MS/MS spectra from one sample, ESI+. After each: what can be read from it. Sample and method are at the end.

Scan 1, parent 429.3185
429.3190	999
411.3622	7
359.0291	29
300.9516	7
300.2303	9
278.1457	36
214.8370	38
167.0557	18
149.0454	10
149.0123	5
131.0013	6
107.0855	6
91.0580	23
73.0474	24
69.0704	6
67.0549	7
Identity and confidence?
Likely siloxane background ion. Confidence 0.95. tR 9.1 min. Collision energy 40.

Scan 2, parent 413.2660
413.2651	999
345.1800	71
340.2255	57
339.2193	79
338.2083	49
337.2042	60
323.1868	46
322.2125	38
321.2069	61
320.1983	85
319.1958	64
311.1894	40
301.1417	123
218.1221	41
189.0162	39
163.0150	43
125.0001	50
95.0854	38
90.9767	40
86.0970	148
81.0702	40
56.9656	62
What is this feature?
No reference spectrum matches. No formula scored well. Small ions: 95.0854 C7H11+, 86.0970 C5H12N+, 81.0702 C6H9+. tR 9.1 min. Collision energy 40.

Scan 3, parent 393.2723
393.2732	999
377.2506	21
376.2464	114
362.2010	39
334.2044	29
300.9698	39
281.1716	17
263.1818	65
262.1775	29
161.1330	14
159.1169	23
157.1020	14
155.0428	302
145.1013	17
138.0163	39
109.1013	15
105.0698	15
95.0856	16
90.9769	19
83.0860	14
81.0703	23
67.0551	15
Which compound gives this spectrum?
Likely 4-amino-2-(hexadecanoylamino)-4-oxobutanoic acid, CCCCCCCCCCCCCCCC(=O)NC(CC(N)=O)C(=O)O or a close isomer (C20H38N2O4, [M+Na]+). Confidence 0.76. The spectrum may be mixed. tR 9.1 min. Collision energy 40.
Structure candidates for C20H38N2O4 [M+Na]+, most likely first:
4-amino-2-(hexadecanoylamino)-4-oxobutanoic acid, CCCCCCCCCCCCCCCC(=O)NC(CC(N)=O)C(=O)O: 0.33
something else: 0.67

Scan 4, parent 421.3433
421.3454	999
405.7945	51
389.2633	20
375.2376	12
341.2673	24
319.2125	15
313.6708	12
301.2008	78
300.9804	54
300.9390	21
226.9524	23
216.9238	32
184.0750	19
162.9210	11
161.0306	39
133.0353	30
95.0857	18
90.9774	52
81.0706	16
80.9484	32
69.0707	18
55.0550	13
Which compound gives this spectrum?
The ion is C28H46NaO+. This ion alone may not settle the call. tR 9.1 min. Collision energy 40.

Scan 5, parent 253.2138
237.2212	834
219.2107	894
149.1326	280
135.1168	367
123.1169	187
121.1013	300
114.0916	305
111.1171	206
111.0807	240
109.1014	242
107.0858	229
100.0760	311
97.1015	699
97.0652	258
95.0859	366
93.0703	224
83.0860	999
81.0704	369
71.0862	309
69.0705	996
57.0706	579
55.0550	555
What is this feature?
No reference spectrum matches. No formula scored well. Small ions: 71.0862 C5H11+, 57.0706 C4H9+. tR 9.1 min. Collision energy 40.

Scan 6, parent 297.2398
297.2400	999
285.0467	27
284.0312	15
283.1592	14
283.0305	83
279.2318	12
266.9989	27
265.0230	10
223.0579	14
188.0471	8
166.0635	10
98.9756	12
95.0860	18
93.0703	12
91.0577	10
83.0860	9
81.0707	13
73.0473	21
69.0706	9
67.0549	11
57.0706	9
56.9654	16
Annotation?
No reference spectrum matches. No formula scored well. Small ions: 95.0860 C7H11+, 93.0703 C7H9+, 81.0707 C6H9+. tR 9.1 min. Collision energy 40.

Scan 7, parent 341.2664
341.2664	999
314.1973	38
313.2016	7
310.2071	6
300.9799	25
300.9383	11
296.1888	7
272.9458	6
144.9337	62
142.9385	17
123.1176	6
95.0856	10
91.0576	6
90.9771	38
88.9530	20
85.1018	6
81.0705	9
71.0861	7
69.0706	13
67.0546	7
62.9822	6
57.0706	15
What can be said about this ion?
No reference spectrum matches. No formula scored well. Small ions: 95.0856 C7H11+, 69.0706 C5H9+, 57.0706 C4H9+. tR 9.1 min. Collision energy 40.

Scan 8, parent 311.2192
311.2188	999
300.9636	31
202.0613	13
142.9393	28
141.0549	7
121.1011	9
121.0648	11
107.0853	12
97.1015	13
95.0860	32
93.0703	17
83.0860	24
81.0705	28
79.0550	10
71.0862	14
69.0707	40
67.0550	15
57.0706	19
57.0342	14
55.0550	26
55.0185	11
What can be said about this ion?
Best ion formula, uncertain: C16H32NaO4+. Confidence 0.63. tR 9.1 min. Collision energy 40.

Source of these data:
Sample origin: Triticum aestivum
MS platform: Thermo Q Exactive HF-X Orbitrap
Material: grain
Method: positive polarity, C18
Extract: 80% methanol
Strain: Zhoumai 22
Sample: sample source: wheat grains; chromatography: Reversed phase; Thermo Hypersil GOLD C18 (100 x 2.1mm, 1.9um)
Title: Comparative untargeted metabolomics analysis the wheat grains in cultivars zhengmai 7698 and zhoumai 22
